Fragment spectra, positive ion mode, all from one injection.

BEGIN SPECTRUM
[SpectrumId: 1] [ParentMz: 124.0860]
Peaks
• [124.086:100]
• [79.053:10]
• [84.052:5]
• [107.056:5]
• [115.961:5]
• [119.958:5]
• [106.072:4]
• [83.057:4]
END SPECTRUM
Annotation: Composition C6H10N3+; not identified further. This scan alone may not settle the call. Retention 440 s.

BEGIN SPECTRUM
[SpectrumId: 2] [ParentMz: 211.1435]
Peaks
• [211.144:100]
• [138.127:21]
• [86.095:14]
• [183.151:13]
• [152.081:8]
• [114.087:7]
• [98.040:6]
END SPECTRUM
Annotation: Tentatively Cyclo(proline-leucine), CC(C)CC1NC(=O)C2CCCN2C1=O or a related isomer (C11H18N2O2, [M+H]+). Class: Carboxylic acids and derivatives. (p = 0.65). Retention 442 s.
Possible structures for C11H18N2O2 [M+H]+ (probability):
Cyclo(proline-leucine), CC(C)CC1NC(=O)C2CCCN2C1=O: 65%
CCCCC1NC(=O)C2CCCN2C1=O: 5%
something else: 30%
Fragment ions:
211.144 precursor
152.081 C9H12O2+•
138.127 C9H16N+ (C2H3NO2 lost)
86.095 C5H12N+

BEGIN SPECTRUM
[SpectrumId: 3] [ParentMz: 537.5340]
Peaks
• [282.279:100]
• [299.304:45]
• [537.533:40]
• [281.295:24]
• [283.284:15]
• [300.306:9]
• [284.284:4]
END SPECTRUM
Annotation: Tentatively N-[2-(hexadecanoylamino)ethyl]hexadecanamide, CCCCCCCCCCCCCCCC(=O)NCCNC(=O)CCCCCCCCCCCCCCC or a related isomer (C34H68N2O2, [M+H]+). Class: Fatty Acyls. (p = 0.67). Retention 449 s.
Possible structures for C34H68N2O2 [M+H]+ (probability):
N-[2-(hexadecanoylamino)ethyl]hexadecanamide, CCCCCCCCCCCCCCCC(=O)NCCNC(=O)CCCCCCCCCCCCCCC: 67%
something else: 33%
Fragment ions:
537.533 precursor
299.304 C18H39N2O+
282.279 C18H36NO+
281.295 C18H37N2+

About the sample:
Study organism: Homo sapiens
Acquired on: maXis
Run details: strain: Klebsiella pneumoniae subsp. pneumoniae WGLW2; material: culture supernatant; medium: brain heart infusion broth; setting: aerobic; extract: SPE, 100% methanol elution; method: C18 reverse phase, positive ESI, maXis Impact HD
Study: HMP cultures full set
Keywords: bacteria, cultures, gut
MassIVE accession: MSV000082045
